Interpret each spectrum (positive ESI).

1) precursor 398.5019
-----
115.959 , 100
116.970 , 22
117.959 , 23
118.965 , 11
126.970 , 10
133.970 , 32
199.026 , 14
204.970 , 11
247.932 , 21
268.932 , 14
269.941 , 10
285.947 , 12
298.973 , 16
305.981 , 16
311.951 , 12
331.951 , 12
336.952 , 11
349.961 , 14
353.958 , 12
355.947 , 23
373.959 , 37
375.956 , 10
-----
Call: Likely inorganic or metal-containing ion. This scan alone may not settle the call. RT = 1.0 min

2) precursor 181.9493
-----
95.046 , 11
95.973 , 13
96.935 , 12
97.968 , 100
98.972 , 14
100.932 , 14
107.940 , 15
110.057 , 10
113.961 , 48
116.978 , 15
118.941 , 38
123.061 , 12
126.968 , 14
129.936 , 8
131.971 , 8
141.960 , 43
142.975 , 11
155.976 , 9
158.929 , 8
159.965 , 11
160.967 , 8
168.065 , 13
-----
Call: Likely inorganic or metal-containing ion. RT = 1.5 min

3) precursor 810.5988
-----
107.967 , 4
110.018 , 4
124.996 , 7
146.979 , 7
159.077 , 4
184.074 , 100
185.076 , 10
186.074 , 8 (C8H12NO4+)
208.000 , 13 (C5H7NO6P+)
231.207 , 4
283.262 , 5 (C18H35O2+)
333.939 , 5
415.784 , 4
450.076 , 4
578.505 , 4
605.549 , 5 (C39H73O4+)
629.542 , 5
634.767 , 4
694.719 , 5
771.478 , 4
807.614 , 4
810.596 , 9 (C46H85NO8P+ precursor)
-----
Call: Ion C46H85NO8P+, likely [M+H]+ of C46H84NO8P; structure open. RT = 12.0 min

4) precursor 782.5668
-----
105.107 , 5
125.139 , 5
146.981 , 28
184.073 , 100 (C5H15NO4P+)
185.077 , 8
186.236 , 6
207.998 , 5
252.985 , 5
257.038 , 5
299.125 , 5
342.122 , 6
387.285 , 6
454.760 , 5
577.517 , 18 (C37H69O4+)
578.513 , 6 (C36H68NO4+)
599.500 , 16 (C39H67O4+)
600.501 , 11
723.489 , 17 (C41H72O8P+ loss of C3H9N)
724.505 , 5
725.494 , 6
780.568 , 12
782.568 , 18 (C44H81NO8P+ precursor)
-----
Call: Tentative composition C44H81NO8P+. RT = 12.1 min

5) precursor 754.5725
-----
85.108 , 9
107.092 , 8
111.073 , 8
121.102 , 9
123.117 , 11 (C9H15+)
146.983 , 13 (C4H4O4P+)
147.116 , 8 (C11H15+)
153.139 , 10
159.117 , 9 (C12H15+)
175.145 , 9
184.073 , 100 (C5H15NO4P+)
204.090 , 9
300.202 , 8
307.300 , 19 (C21H39O+)
363.287 , 61 (C23H39O3+)
364.291 , 22
366.148 , 9
418.235 , 9 (C20H37NO6P+)
444.267 , 8
551.499 , 16 (C35H67O4+)
686.012 , 9
697.475 , 11
-----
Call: Tentative composition C43H81NO7P+. RT = 12.4 min

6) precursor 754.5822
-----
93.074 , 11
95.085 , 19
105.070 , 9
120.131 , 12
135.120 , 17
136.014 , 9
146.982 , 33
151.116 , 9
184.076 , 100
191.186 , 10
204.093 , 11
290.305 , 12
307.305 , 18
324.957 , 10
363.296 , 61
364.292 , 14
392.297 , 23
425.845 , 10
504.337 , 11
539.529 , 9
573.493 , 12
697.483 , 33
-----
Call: Low-mass fragments fit 105.070 C8H9+. RT = 12.6 min

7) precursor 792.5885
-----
95.088 , 9
97.102 , 5
109.103 , 4
121.105 , 4
123.123 , 4
125.003 , 5
165.165 , 4
173.025 , 4
184.078 , 84
185.081 , 13
186.083 , 13
265.260 , 5
266.259 , 4
339.298 , 6
340.301 , 5 (C24H38N+)
341.314 , 5
352.291 , 11
605.564 , 100
606.569 , 55
607.575 , 6
789.625 , 4
790.631 , 4
-----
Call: Tentative composition C46H83NO7P+. This ion alone may not settle the call. RT = 12.7 min

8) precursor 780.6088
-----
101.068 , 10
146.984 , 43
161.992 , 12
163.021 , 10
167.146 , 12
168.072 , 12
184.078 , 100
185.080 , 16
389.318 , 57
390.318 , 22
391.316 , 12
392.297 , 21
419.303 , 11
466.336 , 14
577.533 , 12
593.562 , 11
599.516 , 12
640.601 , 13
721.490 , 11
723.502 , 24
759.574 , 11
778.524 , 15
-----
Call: Losses from the precursor: C8H13NO5 to 577.533. RT = 13.1 min

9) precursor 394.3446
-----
119.913 , 1
133.088 , 1
134.096 , 13 (C9H12N+)
134.129 , 1
135.098 , 2
145.016 , 1
177.023 , 1
181.052 , 1
184.073 , 2
192.786 , 1
209.140 , 1
210.926 , 1
213.024 , 1
219.037 , 1
222.220 , 1 (C15H28N+)
277.213 , 1
313.159 , 1
322.251 , 4 (C23H32N+ loss of C5H12)
323.257 , 6
324.262 , 2
337.110 , 1
394.346 , 100 (C28H44N+ precursor)
-----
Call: Tentatively DODPA, CC(C)(C)CC(C)(C)c1ccc(Nc2ccc(C(C)(C)CC(C)(C)C)cc2)cc1 (C28H43N, [M+H]+). RT = 13.4 min.
Ranked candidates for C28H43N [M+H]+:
- DODPA, CC(C)(C)CC(C)(C)c1ccc(Nc2ccc(C(C)(C)CC(C)(C)C)cc2)cc1 (0.60)
- CCC(C)CC(C)(C)c1ccc(Nc2ccc(C(C)(C)CC(C)(C)C)cc2)cc1 (0.06)
- something else (0.34)

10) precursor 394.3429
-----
134.095 , 16 (C9H12N+)
135.099 , 2
322.248 , 3
323.258 , 4
324.256 , 1
394.343 , 100 (C28H44N+ precursor)
-----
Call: Tentatively DODPA, CC(C)(C)CC(C)(C)c1ccc(Nc2ccc(C(C)(C)CC(C)(C)C)cc2)cc1 (C28H43N, [M+H]+). RT = 13.4 min.
Ranked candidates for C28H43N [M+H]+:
- DODPA, CC(C)(C)CC(C)(C)c1ccc(Nc2ccc(C(C)(C)CC(C)(C)C)cc2)cc1 (0.57)
- CCCCCC(C)(C)c1ccc(Nc2ccc(C(C)(C)CCCCC)cc2)cc1 (0.12)
- CCC(C)(C)C(C)(C)c1ccc(Nc2ccc(C(C)(C)C(C)(C)CC)cc2)cc1 (0.04)
- something else (0.27)

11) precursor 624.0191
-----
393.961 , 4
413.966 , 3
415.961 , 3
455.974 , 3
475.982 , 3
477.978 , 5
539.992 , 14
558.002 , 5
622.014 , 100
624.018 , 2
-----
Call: Likely inorganic or metal-containing ion. RT = 13.5 min

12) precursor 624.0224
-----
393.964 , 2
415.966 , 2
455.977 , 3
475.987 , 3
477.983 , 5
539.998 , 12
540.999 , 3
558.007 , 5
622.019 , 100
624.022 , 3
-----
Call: Likely inorganic or metal-containing ion. This scan alone may not settle the call. RT = 14.0 min

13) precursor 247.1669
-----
107.061 , 10 (C6H7N2+)
124.087 , 100 (C6H10N3+)
125.090 , 11
148.087 , 31 (C8H10N3+ loss of C4H9N3)
149.089 , 5
165.114 , 15 (C8H13N4+ loss of C4H6N2)
189.113 , 4
206.142 , 3
-----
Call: Tentative composition C12H19N6+. RT = 16.3 min

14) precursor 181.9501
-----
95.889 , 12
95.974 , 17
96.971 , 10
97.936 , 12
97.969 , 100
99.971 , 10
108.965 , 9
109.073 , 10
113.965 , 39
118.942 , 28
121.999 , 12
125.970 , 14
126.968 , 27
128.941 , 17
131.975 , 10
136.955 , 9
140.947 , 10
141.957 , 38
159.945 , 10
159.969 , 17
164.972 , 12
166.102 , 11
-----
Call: Likely inorganic or metal-containing ion. RT = 16.5 min

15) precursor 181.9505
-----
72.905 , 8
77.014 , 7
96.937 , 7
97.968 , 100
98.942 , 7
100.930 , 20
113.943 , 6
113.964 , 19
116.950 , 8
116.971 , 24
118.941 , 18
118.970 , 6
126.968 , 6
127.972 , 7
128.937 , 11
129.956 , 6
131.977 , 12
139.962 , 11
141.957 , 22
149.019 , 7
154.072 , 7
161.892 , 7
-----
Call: Likely inorganic or metal-containing ion. RT = 16.5 min

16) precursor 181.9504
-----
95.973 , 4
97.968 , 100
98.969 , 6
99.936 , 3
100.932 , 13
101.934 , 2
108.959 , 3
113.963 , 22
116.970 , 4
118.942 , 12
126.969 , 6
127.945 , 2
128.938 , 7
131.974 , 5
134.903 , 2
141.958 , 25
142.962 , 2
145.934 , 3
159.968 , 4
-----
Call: Likely inorganic or metal-containing ion. RT = 17.0 min

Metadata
Species: Homo sapiens
Acquired on: maXis
Preparation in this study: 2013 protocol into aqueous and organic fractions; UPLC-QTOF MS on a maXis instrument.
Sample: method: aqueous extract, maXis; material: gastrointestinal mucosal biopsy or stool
Study: Human dataset
